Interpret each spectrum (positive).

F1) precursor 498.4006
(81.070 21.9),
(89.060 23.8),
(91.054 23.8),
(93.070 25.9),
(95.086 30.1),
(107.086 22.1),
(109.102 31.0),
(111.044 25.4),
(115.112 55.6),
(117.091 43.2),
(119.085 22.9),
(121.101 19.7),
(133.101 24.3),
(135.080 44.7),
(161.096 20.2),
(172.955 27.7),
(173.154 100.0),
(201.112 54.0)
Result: C25H56NO8+; most likely C25H52O8 as [M+NH4]+. No structure assigned. A better scan would help confirm this. Confidence 0.92. Retention time: 10.4 min.
Fragment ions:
81.070 = C6H9+
89.060 = C4H9O2+
91.054 = C7H7+
93.070 = C7H9+
95.086 = C7H11+
107.086 = C8H11+
109.102 = C8H13+
111.044 = C6H7O2+
115.112 = C7H15O+
117.091 = C6H13O2+
119.085 = C9H11+
121.101 = C9H13+
133.101 = C10H13+
135.080 = C9H11O+
161.096 = C11H13O+
173.154 = C10H21O2+
201.112 = C10H17O4+
Ranked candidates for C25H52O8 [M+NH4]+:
17% CCCCOCC(C)OCC(C)OCC(C)OCC(C)OCC(C)OCC(C)OCC(C)O
4% CCCCOC(C)COC(C)COC(C)COC(C)COC(C)COC(C)COC(C)CO
79% none of these

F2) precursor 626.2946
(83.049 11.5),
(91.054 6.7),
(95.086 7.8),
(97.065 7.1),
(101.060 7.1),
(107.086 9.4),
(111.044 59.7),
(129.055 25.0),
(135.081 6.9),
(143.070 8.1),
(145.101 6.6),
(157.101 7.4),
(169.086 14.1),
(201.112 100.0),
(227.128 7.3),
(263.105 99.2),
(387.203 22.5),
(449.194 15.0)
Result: Ion formula probably C28H49ClNO12+. Confidence 0.67. Retention time: 10.4 min.
Fragment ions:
83.049 = C5H7O+
91.054 = C7H7+
95.086 = C7H11+
97.065 = C6H9O+
101.060 = C5H9O2+
107.086 = C8H11+
111.044 = C6H7O2+
129.055 = C6H9O3+
135.081 = C9H11O+
143.070 = C7H11O3+
145.101 = C11H13+
157.101 = C12H13+
169.086 = C9H13O3+
201.112 = C10H17O4+
227.128 = C12H19O4+
263.105 = C12H20ClO4+
449.194 = C21H34ClO8+

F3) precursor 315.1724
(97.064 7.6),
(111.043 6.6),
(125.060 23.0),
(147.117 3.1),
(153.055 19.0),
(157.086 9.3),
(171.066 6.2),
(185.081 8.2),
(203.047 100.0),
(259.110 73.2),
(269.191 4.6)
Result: Neutral losses: C4H8 to 259.110. Fragments with one fitting formula: 157.086 C8H13O3+, 153.055 C8H9O3+, 125.060 C7H9O2+. Formula candidates: C16H28O4P+ (74% of fragment height). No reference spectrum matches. Retention time: 10.5 min.

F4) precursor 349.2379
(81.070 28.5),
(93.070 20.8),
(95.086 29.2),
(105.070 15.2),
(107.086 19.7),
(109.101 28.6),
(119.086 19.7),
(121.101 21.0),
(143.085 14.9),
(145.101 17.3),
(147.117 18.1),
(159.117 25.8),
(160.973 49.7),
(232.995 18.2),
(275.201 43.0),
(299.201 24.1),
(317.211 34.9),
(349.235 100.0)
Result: Neutral losses: CH4O to 317.211. Fragments with one fitting formula: 159.117 C12H15+, 147.117 C11H15+, 145.101 C11H13+, 143.085 C11H11+, 121.101 C9H13+, 119.086 C9H11+, 109.101 C8H13+, 107.086 C8H11+, 105.070 C8H9+, 95.086 C7H11+, 93.070 C7H9+, 81.070 C6H9+. Formula: undetermined. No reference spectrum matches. Retention time: 10.5 min.

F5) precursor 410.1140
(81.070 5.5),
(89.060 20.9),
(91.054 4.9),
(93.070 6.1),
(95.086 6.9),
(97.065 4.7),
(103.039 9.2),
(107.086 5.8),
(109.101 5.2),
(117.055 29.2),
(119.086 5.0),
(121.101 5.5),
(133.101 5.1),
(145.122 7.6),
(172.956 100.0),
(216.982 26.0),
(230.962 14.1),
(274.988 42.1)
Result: Fragments with one fitting formula: 145.122 C8H17O2+, 133.101 C10H13+, 121.101 C9H13+, 119.086 C9H11+, 117.055 C5H9O3+, 109.101 C8H13+, 107.086 C8H11+, 103.039 C4H7O3+, 95.086 C7H11+, 93.070 C7H9+, 89.060 C4H9O2+, 81.070 C6H9+. Formula: undetermined. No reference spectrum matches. Retention time: 10.5 min.

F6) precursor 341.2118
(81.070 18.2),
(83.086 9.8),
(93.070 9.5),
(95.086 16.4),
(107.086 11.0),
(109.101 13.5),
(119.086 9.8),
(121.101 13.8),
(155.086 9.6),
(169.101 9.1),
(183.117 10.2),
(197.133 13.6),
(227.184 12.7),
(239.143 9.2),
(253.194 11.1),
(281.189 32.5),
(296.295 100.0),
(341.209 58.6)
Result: Fragments with one fitting formula: 169.101 C13H13+, 155.086 C12H11+, 121.101 C9H13+, 119.086 C9H11+, 109.101 C8H13+, 107.086 C8H11+, 95.086 C7H11+, 93.070 C7H9+, 83.086 C6H11+, 81.070 C6H9+. Formula: undetermined. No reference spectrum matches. Retention time: 10.5 min.

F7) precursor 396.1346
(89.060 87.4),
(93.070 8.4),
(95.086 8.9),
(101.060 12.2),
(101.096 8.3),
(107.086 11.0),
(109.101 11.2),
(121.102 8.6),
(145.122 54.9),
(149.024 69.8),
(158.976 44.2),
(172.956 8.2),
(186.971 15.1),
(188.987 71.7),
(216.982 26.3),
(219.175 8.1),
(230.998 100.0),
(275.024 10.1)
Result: Fragments with one fitting formula: 145.122 C8H17O2+, 121.102 C9H13+, 109.101 C8H13+, 107.086 C8H11+, 101.096 C6H13O+, 101.060 C5H9O2+, 95.086 C7H11+, 93.070 C7H9+, 89.060 C4H9O2+. Formula: undetermined. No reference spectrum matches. Retention time: 10.5 min.

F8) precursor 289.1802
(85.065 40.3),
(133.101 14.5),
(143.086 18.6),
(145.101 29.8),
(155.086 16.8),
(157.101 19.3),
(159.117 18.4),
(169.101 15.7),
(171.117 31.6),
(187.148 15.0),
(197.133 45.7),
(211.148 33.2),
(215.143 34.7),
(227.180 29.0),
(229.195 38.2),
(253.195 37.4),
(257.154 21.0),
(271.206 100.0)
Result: Composition C18H25O3+; not identified further. Confidence 0.99. Retention time: 10.5 min.
Fragment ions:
85.065 = C5H9O+
133.101 = C10H13+
143.086 = C11H11+
145.101 = C11H13+
155.086 = C12H11+
157.101 = C12H13+
159.117 = C12H15+
169.101 = C13H13+
171.117 = C13H15+
187.148 = C14H19+
197.133 = C15H17+ (loss of C3H8O3)
211.148 = C16H19+ (loss of C2H6O3)
215.143 = C15H19O+ (loss of C3H6O2)
227.180 = C17H23+ (loss of CH2O3)
257.154 = C17H21O2+ (loss of CH4O)

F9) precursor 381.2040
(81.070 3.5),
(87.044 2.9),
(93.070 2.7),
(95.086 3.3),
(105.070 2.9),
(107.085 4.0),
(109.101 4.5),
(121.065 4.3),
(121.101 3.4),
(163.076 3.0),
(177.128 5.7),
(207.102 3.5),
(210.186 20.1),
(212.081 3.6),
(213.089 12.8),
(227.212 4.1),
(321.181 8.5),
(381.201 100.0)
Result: Fragments with one fitting formula: 121.101 C9H13+, 121.065 C8H9O+, 109.101 C8H13+, 107.085 C8H11+, 105.070 C8H9+, 95.086 C7H11+, 93.070 C7H9+, 87.044 C4H7O2+, 81.070 C6H9+. Formula: undetermined. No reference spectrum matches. Retention time: 10.6 min.

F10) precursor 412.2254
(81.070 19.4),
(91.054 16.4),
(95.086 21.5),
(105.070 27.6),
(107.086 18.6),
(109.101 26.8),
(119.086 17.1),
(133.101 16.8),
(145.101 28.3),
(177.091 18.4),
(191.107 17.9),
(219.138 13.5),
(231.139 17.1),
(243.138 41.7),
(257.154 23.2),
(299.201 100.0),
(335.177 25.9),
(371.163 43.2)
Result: Fragments with one fitting formula: 145.101 C11H13+, 133.101 C10H13+, 119.086 C9H11+, 109.101 C8H13+, 107.086 C8H11+, 105.070 C8H9+, 95.086 C7H11+, 91.054 C7H7+, 81.070 C6H9+. Formula: undetermined. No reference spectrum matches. Retention time: 10.6 min.

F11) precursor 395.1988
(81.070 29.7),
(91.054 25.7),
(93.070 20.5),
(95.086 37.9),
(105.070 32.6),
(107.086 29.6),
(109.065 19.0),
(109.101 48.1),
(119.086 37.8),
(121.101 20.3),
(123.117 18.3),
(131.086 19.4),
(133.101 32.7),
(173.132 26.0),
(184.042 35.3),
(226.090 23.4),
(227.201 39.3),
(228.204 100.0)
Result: Fragments with one fitting formula: 173.132 C13H17+, 133.101 C10H13+, 131.086 C10H11+, 123.117 C9H15+, 121.101 C9H13+, 119.086 C9H11+, 109.101 C8H13+, 109.065 C7H9O+, 107.086 C8H11+, 105.070 C8H9+, 95.086 C7H11+, 93.070 C7H9+, 91.054 C7H7+, 81.070 C6H9+. Formula: undetermined. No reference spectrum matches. Retention time: 10.6 min.

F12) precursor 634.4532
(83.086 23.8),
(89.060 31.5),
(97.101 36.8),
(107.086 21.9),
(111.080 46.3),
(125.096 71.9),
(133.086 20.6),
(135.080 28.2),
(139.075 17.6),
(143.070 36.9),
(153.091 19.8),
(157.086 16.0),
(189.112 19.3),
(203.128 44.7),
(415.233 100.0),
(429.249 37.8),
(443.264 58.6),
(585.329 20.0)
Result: C33H64NO10+; most likely C33H60O10 as [M+NH4]+. No structure assigned. Confidence 0.91. Retention time: 10.7 min.
Fragment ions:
83.086 = C6H11+
89.060 = C4H9O2+
97.101 = C7H13+
107.086 = C8H11+
111.080 = C7H11O+
125.096 = C8H13O+
133.086 = C6H13O3+
135.080 = C9H11O+
139.075 = C8H11O2+
143.070 = C7H11O3+
153.091 = C9H13O2+
157.086 = C8H13O3+
189.112 = C9H17O4+
203.128 = C10H19O4+

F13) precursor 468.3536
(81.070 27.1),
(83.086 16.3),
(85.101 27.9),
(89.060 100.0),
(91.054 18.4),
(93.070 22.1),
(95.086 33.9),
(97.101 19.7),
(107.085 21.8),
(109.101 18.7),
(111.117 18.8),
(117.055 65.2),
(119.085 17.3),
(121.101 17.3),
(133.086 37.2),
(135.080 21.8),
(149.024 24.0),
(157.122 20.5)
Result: Formula candidates: C23H50NO8+ (96% of fragment height). If right, neutral C23H46O8, [M+NH4]+. Under C23H50NO8+: fragments: 157.122 C9H17O2+, 149.024 C8H5O3+, 135.080 C9H11O+, 133.086 C6H13O3+, 121.101 C9H13+, 119.085 C9H11+, 117.055 C5H9O3+, 111.117 C8H15+, 109.101 C8H13+, 107.085 C8H11+, 97.101 C7H13+, 95.086 C7H11+, 93.070 C7H9+, 91.054 C7H7+, 89.060 C4H9O2+, 85.101 C6H13+, 83.086 C6H11+, 81.070 C6H9+. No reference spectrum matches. Retention time: 10.8 min.

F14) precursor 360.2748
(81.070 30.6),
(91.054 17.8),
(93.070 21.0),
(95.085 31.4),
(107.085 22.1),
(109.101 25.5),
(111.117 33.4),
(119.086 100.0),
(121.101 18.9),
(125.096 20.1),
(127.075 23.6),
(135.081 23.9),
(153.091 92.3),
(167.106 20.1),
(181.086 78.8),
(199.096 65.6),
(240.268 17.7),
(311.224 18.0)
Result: C19H38NO5+; most likely C19H34O5 as [M+NH4]+. No structure assigned. Confidence 0.85. Retention time: 10.8 min.
Fragment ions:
81.070 = C6H9+
91.054 = C7H7+
93.070 = C7H9+
95.085 = C7H11+
107.085 = C8H11+
109.101 = C8H13+
111.117 = C8H15+
119.086 = C9H11+
121.101 = C9H13+
125.096 = C8H13O+
127.075 = C7H11O2+
135.081 = C9H11O+
153.091 = C9H13O2+
167.106 = C10H15O2+
181.086 = C10H13O3+
240.268 = C16H34N+

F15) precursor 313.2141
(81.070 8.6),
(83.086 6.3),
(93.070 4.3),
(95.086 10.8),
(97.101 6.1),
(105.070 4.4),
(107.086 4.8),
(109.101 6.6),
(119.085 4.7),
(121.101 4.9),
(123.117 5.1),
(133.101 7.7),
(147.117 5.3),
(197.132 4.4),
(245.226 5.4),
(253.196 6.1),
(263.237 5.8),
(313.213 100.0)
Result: C19H30NaO2+; most likely C19H30O2 as [M+Na]+. No structure assigned. Another ion of the same compound would help confirm this. Confidence 0.70. Retention time: 10.8 min.
Fragment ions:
81.070 = C6H9+
83.086 = C6H11+
93.070 = C7H9+
95.086 = C7H11+
97.101 = C7H13+
105.070 = C8H9+
107.086 = C8H11+
109.101 = C8H13+
119.085 = C9H11+
121.101 = C9H13+
123.117 = C9H15+
133.101 = C10H13+
147.117 = C11H15+
245.226 = C18H29+ (loss of CHNaO2)
313.213 = C19H30NaO2+ (precursor)

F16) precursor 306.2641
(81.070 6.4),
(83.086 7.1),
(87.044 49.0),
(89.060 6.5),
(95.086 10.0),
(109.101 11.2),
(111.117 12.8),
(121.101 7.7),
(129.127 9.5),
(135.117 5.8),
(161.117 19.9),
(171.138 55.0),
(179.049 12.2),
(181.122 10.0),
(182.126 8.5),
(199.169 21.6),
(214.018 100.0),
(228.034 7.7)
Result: C16H36NO4+; most likely C16H32O4 as [M+NH4]+. No structure assigned. Much of the strong signal is not assigned to this ion. Retention time: 10.8 min.

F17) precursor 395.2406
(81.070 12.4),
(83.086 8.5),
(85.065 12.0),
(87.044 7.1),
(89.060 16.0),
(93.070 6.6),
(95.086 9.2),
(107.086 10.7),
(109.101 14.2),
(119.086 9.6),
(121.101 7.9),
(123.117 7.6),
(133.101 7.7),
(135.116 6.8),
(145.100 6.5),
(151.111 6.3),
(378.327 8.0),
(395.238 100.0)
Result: C20H36NaO6+; most likely C20H36O6 as [M+Na]+. No structure assigned. Confidence 0.75. Retention time: 10.8 min.
Fragment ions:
81.070 = C6H9+
83.086 = C6H11+
85.065 = C5H9O+
87.044 = C4H7O2+
89.060 = C4H9O2+
93.070 = C7H9+
95.086 = C7H11+
107.086 = C8H11+
109.101 = C8H13+
119.086 = C9H11+
121.101 = C9H13+
123.117 = C9H15+
133.101 = C10H13+
135.116 = C10H15+
145.100 = C11H13+
151.111 = C10H15O+
395.238 = C20H36NaO6+ (precursor)

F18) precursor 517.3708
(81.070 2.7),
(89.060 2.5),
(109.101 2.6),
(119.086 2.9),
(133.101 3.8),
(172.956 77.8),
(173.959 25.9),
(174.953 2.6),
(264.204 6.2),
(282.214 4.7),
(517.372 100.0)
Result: Composition C26H54NaO8+; not identified further. Another ion of the same compound would help confirm this. Much of the strong signal is not assigned to this ion. Retention time: 10.9 min.

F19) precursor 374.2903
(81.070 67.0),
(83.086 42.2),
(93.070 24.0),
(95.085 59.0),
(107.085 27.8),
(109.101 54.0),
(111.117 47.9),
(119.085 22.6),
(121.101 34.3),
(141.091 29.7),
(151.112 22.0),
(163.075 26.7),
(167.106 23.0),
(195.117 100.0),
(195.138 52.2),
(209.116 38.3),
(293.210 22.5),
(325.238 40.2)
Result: Ion formula probably C20H40NO5+. Confidence 0.58. Retention time: 11.0 min.
Fragment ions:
81.070 = C6H9+
83.086 = C6H11+
93.070 = C7H9+
95.085 = C7H11+
107.085 = C8H11+
109.101 = C8H13+
111.117 = C8H15+
119.085 = C9H11+
121.101 = C9H13+
141.091 = C8H13O2+
151.112 = C10H15O+
163.075 = C10H11O2+
167.106 = C10H15O2+
195.117 = C15H15+
195.138 = C12H19O2+
293.210 = C18H29O3+ (loss of C2H11NO2)
325.238 = C19H33O4+ (loss of CH7NO)

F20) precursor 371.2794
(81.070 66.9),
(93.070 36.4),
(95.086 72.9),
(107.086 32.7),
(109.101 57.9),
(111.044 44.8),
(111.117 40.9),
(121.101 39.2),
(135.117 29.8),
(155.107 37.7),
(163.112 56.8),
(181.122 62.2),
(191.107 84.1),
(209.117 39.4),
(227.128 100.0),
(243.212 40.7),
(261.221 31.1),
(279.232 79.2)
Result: Ion formula probably C21H39O5+. Confidence 0.57. Retention time: 11.0 min.
Fragment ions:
81.070 = C6H9+
93.070 = C7H9+
95.086 = C7H11+
107.086 = C8H11+
109.101 = C8H13+
111.044 = C6H7O2+
111.117 = C8H15+
121.101 = C9H13+
135.117 = C10H15+
155.107 = C9H15O2+
163.112 = C11H15O+
181.122 = C11H17O2+
191.107 = C12H15O2+
227.128 = C12H19O4+
243.212 = C18H27+
261.221 = C18H29O+
279.232 = C18H31O2+ (loss of C3H8O3)

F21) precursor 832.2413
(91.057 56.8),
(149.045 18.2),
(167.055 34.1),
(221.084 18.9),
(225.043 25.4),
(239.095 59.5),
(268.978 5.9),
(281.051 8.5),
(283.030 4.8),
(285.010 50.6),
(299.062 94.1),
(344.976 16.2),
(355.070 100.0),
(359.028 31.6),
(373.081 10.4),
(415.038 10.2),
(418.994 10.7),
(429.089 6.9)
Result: Reads as siloxane background ion. Confidence 0.95. Retention time: 11.8 min.

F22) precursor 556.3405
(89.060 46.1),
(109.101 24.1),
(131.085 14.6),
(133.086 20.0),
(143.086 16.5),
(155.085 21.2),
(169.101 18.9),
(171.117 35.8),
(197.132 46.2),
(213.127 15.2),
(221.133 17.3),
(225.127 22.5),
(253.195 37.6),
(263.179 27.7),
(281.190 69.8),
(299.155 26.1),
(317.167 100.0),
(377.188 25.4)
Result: Fragments with one fitting formula: 171.117 C13H15+, 169.101 C13H13+, 155.085 C12H11+, 143.086 C11H11+, 133.086 C6H13O3+, 131.085 C10H11+, 109.101 C8H13+, 89.060 C4H9O2+. Formula: undetermined. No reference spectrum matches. Retention time: 11.8 min.

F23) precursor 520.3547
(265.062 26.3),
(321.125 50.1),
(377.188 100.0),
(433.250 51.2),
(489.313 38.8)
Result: Neutral losses: CH5N to 489.313. Formula candidates: C30H51NO4P+ (97% of fragment height). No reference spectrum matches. Retention time: 12.0 min.

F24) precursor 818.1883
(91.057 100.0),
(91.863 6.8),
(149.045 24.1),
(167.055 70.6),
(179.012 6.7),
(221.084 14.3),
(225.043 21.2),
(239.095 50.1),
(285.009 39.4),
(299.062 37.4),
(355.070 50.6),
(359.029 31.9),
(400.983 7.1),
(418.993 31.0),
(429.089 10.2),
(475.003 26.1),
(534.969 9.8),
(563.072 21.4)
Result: Reads as siloxane background ion. Confidence 0.95. Retention time: 13.0 min.

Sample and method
Source given for the study: environmental samples
Mass spectrometer: Q Exactive
Study design: Non-targeted metabolomics of dissolved organic matter extracted from coral reef seawater in Curacao. The runs are environmental samples with blanks and a pooled QC, and no experimental groups are defined.
Preparation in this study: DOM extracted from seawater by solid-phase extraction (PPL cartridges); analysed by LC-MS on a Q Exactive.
Sample: method: Q Exactive LC-MS; material: coral reef seawater dissolved organic matter; extract: solid-phase extraction (PPL); setting: coral reef
Title: DOM - Curacao Coral Reef
Tags: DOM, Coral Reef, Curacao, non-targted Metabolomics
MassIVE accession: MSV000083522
